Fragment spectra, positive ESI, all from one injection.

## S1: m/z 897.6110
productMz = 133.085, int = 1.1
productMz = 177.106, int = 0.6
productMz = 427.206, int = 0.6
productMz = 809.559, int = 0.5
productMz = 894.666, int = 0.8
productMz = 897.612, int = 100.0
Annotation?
Composition C44H90NaO16+; not identified further. This ion alone may not settle the call. Retention 576 s.

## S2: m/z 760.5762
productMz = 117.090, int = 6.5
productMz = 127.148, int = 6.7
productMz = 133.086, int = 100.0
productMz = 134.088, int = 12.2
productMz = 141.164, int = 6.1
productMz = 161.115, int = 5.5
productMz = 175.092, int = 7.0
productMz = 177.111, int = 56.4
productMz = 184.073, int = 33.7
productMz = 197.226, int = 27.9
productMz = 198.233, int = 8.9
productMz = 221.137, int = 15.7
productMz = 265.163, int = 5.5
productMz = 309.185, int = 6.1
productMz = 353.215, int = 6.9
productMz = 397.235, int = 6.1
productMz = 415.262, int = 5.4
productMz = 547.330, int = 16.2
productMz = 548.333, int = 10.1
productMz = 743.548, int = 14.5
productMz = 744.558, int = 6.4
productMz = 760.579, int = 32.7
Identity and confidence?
Mass differences fit NH3 to 743.548. Fragments with one fitting formula: 141.164 C10H21+, 127.148 C9H19+. No formula scored well. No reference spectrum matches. Retention 578 s.

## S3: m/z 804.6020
productMz = 117.091, int = 11.1, annotation = C6H13O2+
productMz = 131.070, int = 9.9, annotation = C6H11O3+
productMz = 133.085, int = 100.0, annotation = C6H13O3+
productMz = 134.089, int = 9.0
productMz = 155.181, int = 7.4, annotation = C11H23+
productMz = 161.116, int = 7.3, annotation = C8H17O3+
productMz = 175.096, int = 9.5, annotation = C8H15O4+
productMz = 177.112, int = 72.9
productMz = 178.113, int = 8.7
productMz = 197.225, int = 16.9, annotation = C14H29+
productMz = 219.122, int = 7.8, annotation = C10H19O5+
productMz = 221.137, int = 20.9, annotation = C10H21O5+
productMz = 241.250, int = 8.2, annotation = C16H33O+
productMz = 265.164, int = 15.9, annotation = C12H25O6+
productMz = 285.277, int = 18.4, annotation = C18H37O2+
productMz = 286.279, int = 7.5
productMz = 309.189, int = 9.7, annotation = C14H29O7+
productMz = 329.304, int = 18.4, annotation = C20H41O3+
productMz = 353.214, int = 7.3
productMz = 787.577, int = 39.5, annotation = C40H83O14+
productMz = 788.577, int = 11.2, annotation = C39H82NO14+
productMz = 804.604, int = 48.7, annotation = precursor
Annotation?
[M+NH4]+ of C40H82O14; a weak lead is CCCCCCCCCCCCCCOCCOCCOCCOCCOCCOCCOCCOCCOCCOCCOCCOCCOCCO or something close to it. Retention 579 s.
Possible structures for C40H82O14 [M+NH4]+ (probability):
  0.26 CCCCCCCCCCCCCCOCCOCCOCCOCCOCCOCCOCCOCCOCCOCCOCCOCCOCCO
  0.74 none of these

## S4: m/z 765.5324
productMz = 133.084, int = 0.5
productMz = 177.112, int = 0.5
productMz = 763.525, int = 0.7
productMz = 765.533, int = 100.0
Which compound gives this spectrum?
Ion formula probably C38H78NaO13+. This ion alone may not settle the call. Retention 579 s.

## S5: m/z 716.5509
productMz = 117.092, int = 10.0, annotation = C6H13O2+
productMz = 131.070, int = 6.1, annotation = C6H11O3+
productMz = 133.085, int = 100.0, annotation = C6H13O3+
productMz = 134.089, int = 6.6
productMz = 155.180, int = 5.3, annotation = C11H23+
productMz = 175.095, int = 5.9, annotation = C8H15O4+
productMz = 177.111, int = 62.6
productMz = 178.114, int = 10.1
productMz = 197.227, int = 13.0, annotation = C14H29+
productMz = 219.122, int = 5.3, annotation = C10H19O5+
productMz = 221.140, int = 20.3, annotation = C10H21O5+
productMz = 223.149, int = 5.5, annotation = C17H19+
productMz = 241.248, int = 5.2
productMz = 265.161, int = 6.9
productMz = 285.275, int = 7.2
productMz = 309.189, int = 7.9, annotation = C14H29O7+
productMz = 329.302, int = 5.1, annotation = C20H41O3+
productMz = 503.307, int = 17.7, annotation = C22H47O12+
productMz = 699.526, int = 19.6, annotation = C36H75O12+
productMz = 700.517, int = 6.1, annotation = C35H74NO12+
productMz = 701.541, int = 5.5
productMz = 716.552, int = 34.3, annotation = precursor
Best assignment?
Likely formula C36H74O12 ([M+NH4]+, ion C36H78NO12+). Likely class: Organooxygen compounds. Retention 581 s.
Possible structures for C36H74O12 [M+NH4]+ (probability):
  0.43 CCCCCCCCCCCCCCOCCOCCOCCOCCOCCOCCOCCOCCOCCOCCOCCO
  0.57 none of these

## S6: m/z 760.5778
productMz = 113.131, int = 7.5, annotation = C8H17+
productMz = 117.091, int = 12.2, annotation = C6H13O2+
productMz = 127.147, int = 6.4, annotation = C9H19+
productMz = 131.067, int = 5.9
productMz = 133.085, int = 100.0, annotation = C6H13O3+
productMz = 134.088, int = 9.8
productMz = 141.162, int = 10.1, annotation = C10H21+
productMz = 175.095, int = 15.7, annotation = C8H15O4+
productMz = 177.111, int = 88.2
productMz = 178.112, int = 10.4
productMz = 184.072, int = 14.2
productMz = 197.225, int = 27.3, annotation = C14H29+
productMz = 221.136, int = 18.3, annotation = C10H21O5+
productMz = 241.249, int = 8.6
productMz = 265.164, int = 13.2, annotation = C12H25O6+
productMz = 285.277, int = 18.7, annotation = C18H37O2+
productMz = 329.302, int = 16.6, annotation = C20H41O3+
productMz = 353.220, int = 7.1
productMz = 547.330, int = 12.2, annotation = C24H51O13+
productMz = 743.547, int = 27.3, annotation = C38H79O13+
productMz = 744.554, int = 11.6, annotation = C37H78NO13+
productMz = 760.577, int = 44.7, annotation = precursor
What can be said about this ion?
[M+NH4]+ of C38H78O13; a weak lead is CCCCCCCCCCCCCCOCCOCCOCCOCCOCCOCCOCCOCCOCCOCCOCCOCCO or something close to it. Likely class: Organooxygen compounds. Retention 582 s.
Possible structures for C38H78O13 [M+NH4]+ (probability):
  0.38 CCCCCCCCCCCCCCOCCOCCOCCOCCOCCOCCOCCOCCOCCOCCOCCOCCO
  0.62 none of these

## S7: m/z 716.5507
productMz = 117.091, int = 11.6, annotation = C6H13O2+
productMz = 127.147, int = 7.1, annotation = C9H19+
productMz = 133.086, int = 100.0, annotation = C6H13O3+
productMz = 134.089, int = 9.5
productMz = 135.097, int = 5.6
productMz = 161.118, int = 7.7, annotation = C8H17O3+
productMz = 175.096, int = 7.7, annotation = C8H15O4+
productMz = 177.111, int = 75.0
productMz = 178.115, int = 10.4
productMz = 197.225, int = 20.1, annotation = C14H29+
productMz = 198.229, int = 7.1
productMz = 221.136, int = 25.4, annotation = C10H21O5+
productMz = 222.139, int = 6.2
productMz = 241.250, int = 9.4, annotation = C16H33O+
productMz = 265.164, int = 9.9, annotation = C12H25O6+
productMz = 285.276, int = 17.7, annotation = C18H37O2+
productMz = 329.302, int = 11.4, annotation = C20H41O3+
productMz = 503.305, int = 14.8, annotation = C22H47O12+
productMz = 504.307, int = 7.3
productMz = 699.525, int = 24.7, annotation = C36H75O12+
productMz = 700.522, int = 16.2, annotation = C35H74NO12+
productMz = 716.554, int = 28.5, annotation = precursor
What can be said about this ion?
Likely formula C36H74O12 ([M+NH4]+, ion C36H78NO12+). Retention 583 s.
Possible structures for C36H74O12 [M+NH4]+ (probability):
  0.43 CCCCCCCCCCCCCCOCCOCCOCCOCCOCCOCCOCCOCCOCCOCCOCCO
  0.57 none of these

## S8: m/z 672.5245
productMz = 113.133, int = 7.8, annotation = C8H17+
productMz = 117.089, int = 7.6, annotation = C6H13O2+
productMz = 127.148, int = 6.5, annotation = C9H19+
productMz = 133.085, int = 100.0, annotation = C6H13O3+
productMz = 134.089, int = 6.6
productMz = 141.162, int = 6.1, annotation = C10H21+
productMz = 177.111, int = 65.5
productMz = 178.115, int = 6.8
productMz = 197.226, int = 17.9, annotation = C14H29+
productMz = 221.138, int = 19.0, annotation = C10H21O5+
productMz = 239.145, int = 7.8, annotation = C17H19O+
productMz = 241.249, int = 6.4
productMz = 265.164, int = 13.8, annotation = C12H25O6+
productMz = 285.275, int = 14.8
productMz = 309.191, int = 6.6, annotation = C14H29O7+
productMz = 329.304, int = 11.6, annotation = C20H41O3+
productMz = 415.247, int = 6.4
productMz = 459.277, int = 18.0, annotation = C20H43O11+
productMz = 460.282, int = 7.5
productMz = 655.497, int = 31.2, annotation = C34H71O11+
productMz = 656.499, int = 12.6
productMz = 672.523, int = 25.2, annotation = precursor
Annotation?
[M+NH4]+ of C34H70O11; a weak lead is CCCCCCCCCCCCCCOCCOCCOCCOCCOCCOCCOCCOCCOCCOCCO or something close to it. Likely class: Organooxygen compounds. Retention 584 s.
Possible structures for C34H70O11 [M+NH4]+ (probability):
  0.52 CCCCCCCCCCCCCCOCCOCCOCCOCCOCCOCCOCCOCCOCCOCCO
  0.48 none of these

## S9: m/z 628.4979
productMz = 89.059, int = 4.9, annotation = C4H9O2+
productMz = 117.087, int = 8.6
productMz = 131.069, int = 5.1, annotation = C6H11O3+
productMz = 133.085, int = 100.0, annotation = C6H13O3+
productMz = 134.087, int = 5.1
productMz = 177.111, int = 70.6
productMz = 178.116, int = 7.7
productMz = 179.125, int = 7.1
productMz = 197.223, int = 16.1
productMz = 221.138, int = 16.4, annotation = C10H21O5+
productMz = 239.150, int = 6.3, annotation = C10H23O6+
productMz = 265.161, int = 5.0, annotation = C19H21O+
productMz = 309.193, int = 7.0
productMz = 327.197, int = 10.0
productMz = 329.300, int = 8.5
productMz = 353.225, int = 4.8
productMz = 371.223, int = 10.0, annotation = C16H35O9+
productMz = 415.253, int = 38.5, annotation = C18H39O10+
productMz = 416.260, int = 11.7
productMz = 611.476, int = 14.4, annotation = C32H67O10+
productMz = 612.479, int = 7.7
productMz = 628.498, int = 14.8, annotation = precursor
Which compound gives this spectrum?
Likely formula C32H66O10 ([M+NH4]+, ion C32H70NO10+). Retention 584 s.
Possible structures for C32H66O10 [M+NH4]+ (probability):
  0.51 CCCCCCCCCCCCCCOCCOCCOCCOCCOCCOCCOCCOCCOCCO
  0.49 none of these

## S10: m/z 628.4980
productMz = 97.101, int = 5.7, annotation = C7H13+
productMz = 113.133, int = 5.4, annotation = C8H17+
productMz = 117.090, int = 8.6, annotation = C6H13O2+
productMz = 127.149, int = 5.4, annotation = C9H19+
productMz = 133.086, int = 100.0, annotation = C6H13O3+
productMz = 134.090, int = 9.9
productMz = 141.167, int = 8.5
productMz = 175.095, int = 8.4, annotation = C8H15O4+
productMz = 177.112, int = 67.5
productMz = 178.113, int = 9.5
productMz = 197.226, int = 22.3, annotation = C14H29+
productMz = 198.232, int = 5.6
productMz = 221.137, int = 21.8, annotation = C10H21O5+
productMz = 265.164, int = 7.0, annotation = C12H25O6+
productMz = 285.275, int = 7.9, annotation = C18H37O2+
productMz = 329.303, int = 11.2, annotation = C20H41O3+
productMz = 415.253, int = 39.7, annotation = C18H39O10+
productMz = 416.257, int = 14.9
productMz = 417.257, int = 5.5
productMz = 611.469, int = 20.7, annotation = C32H67O10+
productMz = 612.475, int = 10.1
productMz = 628.492, int = 19.3, annotation = precursor
What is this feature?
Likely formula C32H66O10 ([M+NH4]+, ion C32H70NO10+). Retention 586 s.
Possible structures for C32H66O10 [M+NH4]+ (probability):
  0.51 CCCCCCCCCCCCCCOCCOCCOCCOCCOCCOCCOCCOCCOCCO
  0.49 none of these

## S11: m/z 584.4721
productMz = 131.068, int = 5.4, annotation = C6H11O3+
productMz = 133.085, int = 100.0, annotation = C6H13O3+
productMz = 134.088, int = 9.8
productMz = 177.111, int = 88.2
productMz = 178.111, int = 8.6
productMz = 197.226, int = 17.9, annotation = C14H29+
productMz = 221.138, int = 18.2, annotation = C10H21O5+
productMz = 239.145, int = 7.7, annotation = C17H19O+
productMz = 265.164, int = 8.3, annotation = C12H25O6+
productMz = 283.173, int = 11.3, annotation = C12H27O7+
productMz = 327.198, int = 10.6, annotation = C14H31O8+
productMz = 329.301, int = 5.3
productMz = 371.227, int = 66.2, annotation = C16H35O9+
productMz = 372.236, int = 15.9
productMz = 373.238, int = 6.4
productMz = 567.441, int = 9.5, annotation = C30H63O9+
productMz = 584.471, int = 9.6, annotation = precursor
What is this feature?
Ion formula probably C30H66NO9+. Retention 586 s.
Possible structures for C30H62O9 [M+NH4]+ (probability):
  0.47 CCCCCCCCCCCCCCOCCOCCOCCOCCOCCOCCOCCOCCO
  0.53 none of these

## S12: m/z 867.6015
productMz = 133.084, int = 1.3, annotation = C6H13O3+
productMz = 177.114, int = 0.7
productMz = 863.638, int = 0.8
productMz = 867.602, int = 100.0, annotation = precursor
What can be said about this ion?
Likely formula C43H88O15 ([M+Na]+, ion C43H88NaO15+). This ion alone may not settle the call. Retention 599 s.

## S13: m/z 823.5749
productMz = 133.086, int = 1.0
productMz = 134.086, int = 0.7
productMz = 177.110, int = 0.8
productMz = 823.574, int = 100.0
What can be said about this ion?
Ion formula probably C41H84NaO14+. This ion alone may not settle the call. Retention 601 s.

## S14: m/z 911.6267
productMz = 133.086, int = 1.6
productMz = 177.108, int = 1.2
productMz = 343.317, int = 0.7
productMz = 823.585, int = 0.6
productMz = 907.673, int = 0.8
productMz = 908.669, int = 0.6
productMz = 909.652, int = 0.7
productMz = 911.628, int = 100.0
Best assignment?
Composition C45H92NaO16+; not identified further. This ion alone may not settle the call. Retention 602 s.

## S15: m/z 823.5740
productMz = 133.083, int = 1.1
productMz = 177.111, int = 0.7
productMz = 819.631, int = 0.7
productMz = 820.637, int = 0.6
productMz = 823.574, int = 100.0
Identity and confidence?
Ion formula probably C41H84NaO14+. This ion alone may not settle the call. Retention 602 s.

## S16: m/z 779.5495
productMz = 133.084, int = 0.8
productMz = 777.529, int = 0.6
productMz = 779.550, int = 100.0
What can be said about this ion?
Composition C39H80NaO13+; not identified further. This ion alone may not settle the call. Retention 603 s.

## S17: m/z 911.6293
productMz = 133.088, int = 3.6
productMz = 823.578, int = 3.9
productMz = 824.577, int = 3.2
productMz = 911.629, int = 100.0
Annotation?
Likely formula C45H92O16 ([M+Na]+, ion C45H92NaO16+). This ion alone may not settle the call. Retention 604 s.

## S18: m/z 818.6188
productMz = 117.091, int = 10.9, annotation = C6H13O2+
productMz = 127.148, int = 7.3, annotation = C9H19+
productMz = 131.069, int = 8.8, annotation = C6H11O3+
productMz = 133.086, int = 100.0, annotation = C6H13O3+
productMz = 141.164, int = 7.3, annotation = C10H21+
productMz = 155.179, int = 11.7, annotation = C11H23+
productMz = 175.094, int = 10.3, annotation = C8H15O4+
productMz = 177.111, int = 78.7
productMz = 178.116, int = 7.4
productMz = 211.241, int = 17.6, annotation = C15H31+
productMz = 221.139, int = 25.9, annotation = C10H21O5+
productMz = 255.267, int = 7.0, annotation = C17H35O+
productMz = 265.164, int = 10.1, annotation = C12H25O6+
productMz = 299.291, int = 26.0, annotation = C19H39O2+
productMz = 309.193, int = 8.0, annotation = C14H29O7+
productMz = 343.319, int = 16.4, annotation = C21H43O3+
productMz = 353.213, int = 8.9
productMz = 591.358, int = 11.8, annotation = C26H55O14+
productMz = 721.506, int = 10.6
productMz = 801.589, int = 21.5, annotation = C41H85O14+
productMz = 802.604, int = 10.4
productMz = 818.620, int = 54.8, annotation = precursor
Which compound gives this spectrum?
[M+NH4]+ of C41H84O14; a weak lead is CCCCCCCCCCCCCCCOCCOCCOCCOCCOCCOCCOCCOCCOCCOCCOCCOCCOCCO or something close to it. Retention 605 s.
Possible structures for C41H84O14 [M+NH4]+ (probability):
  0.38 CCCCCCCCCCCCCCCOCCOCCOCCOCCOCCOCCOCCOCCOCCOCCOCCOCCOCCO
  0.62 none of these

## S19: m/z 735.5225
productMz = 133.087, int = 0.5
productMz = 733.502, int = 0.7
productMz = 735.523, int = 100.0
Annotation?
Composition C37H76NaO12+; not identified further. This ion alone may not settle the call. Retention 606 s.

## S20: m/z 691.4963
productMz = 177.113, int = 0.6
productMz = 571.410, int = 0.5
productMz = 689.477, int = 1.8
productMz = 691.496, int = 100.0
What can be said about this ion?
Ion formula probably C35H72NaO11+. A better scan would help confirm this. Retention 607 s.

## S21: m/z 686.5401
productMz = 89.058, int = 6.6, annotation = C4H9O2+
productMz = 117.090, int = 7.3, annotation = C6H13O2+
productMz = 127.151, int = 5.2
productMz = 133.085, int = 100.0, annotation = C6H13O3+
productMz = 134.088, int = 8.4
productMz = 155.180, int = 6.9, annotation = C11H23+
productMz = 175.095, int = 8.3, annotation = C8H15O4+
productMz = 177.111, int = 60.9
productMz = 211.241, int = 17.1, annotation = C15H31+
productMz = 221.138, int = 18.2, annotation = C10H21O5+
productMz = 239.145, int = 5.7, annotation = C17H19O+
productMz = 265.164, int = 4.9, annotation = C12H25O6+
productMz = 283.175, int = 4.8, annotation = C12H27O7+
productMz = 309.192, int = 7.2, annotation = C14H29O7+
productMz = 353.220, int = 5.2
productMz = 371.225, int = 6.7
productMz = 415.247, int = 9.2
productMz = 459.279, int = 28.3, annotation = C20H43O11+
productMz = 460.281, int = 10.9
productMz = 669.514, int = 17.4, annotation = C35H73O11+
productMz = 670.526, int = 4.9
productMz = 686.541, int = 30.2, annotation = precursor
What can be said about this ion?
Likely formula C35H72O11 ([M+NH4]+, ion C35H76NO11+). Retention 608 s.
Possible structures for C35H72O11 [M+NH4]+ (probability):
  0.45 CCCCCCCCCCCCCCCOCCOCCOCCOCCOCCOCCOCCOCCOCCOCCO
  0.55 none of these

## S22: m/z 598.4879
productMz = 117.095, int = 5.9
productMz = 131.071, int = 7.8, annotation = C6H11O3+
productMz = 133.086, int = 100.0
productMz = 134.089, int = 9.8
productMz = 135.101, int = 5.4, annotation = C6H15O3+
productMz = 141.166, int = 5.9
productMz = 177.111, int = 78.0
productMz = 178.114, int = 7.4
productMz = 195.124, int = 5.3, annotation = C8H19O5+
productMz = 211.239, int = 22.2
productMz = 221.137, int = 20.0
productMz = 239.151, int = 6.5
productMz = 265.161, int = 6.1
productMz = 283.174, int = 19.5, annotation = C12H27O7+
productMz = 327.201, int = 9.7, annotation = C14H31O8+
productMz = 371.226, int = 53.1, annotation = C16H35O9+
productMz = 372.231, int = 12.9
productMz = 581.463, int = 11.6, annotation = C31H65O9+
productMz = 582.460, int = 7.7, annotation = C30H64NO9+
productMz = 598.488, int = 10.5, annotation = precursor
What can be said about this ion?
[M+NH4]+ of C31H64O9; a weak lead is CCCCCCCCCCCCCCCOCCOCCOCCOCCOCCOCCOCCOCCO or something close to it. Likely class: Organooxygen compounds. Retention 613 s.
Possible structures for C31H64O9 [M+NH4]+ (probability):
  0.41 CCCCCCCCCCCCCCCOCCOCCOCCOCCOCCOCCOCCOCCO
  0.59 none of these

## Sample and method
Study organism: Homo sapiens
Instrument: maXis
Sample: health: asthma; material: child mattress dust
Data set: Mattress Dust
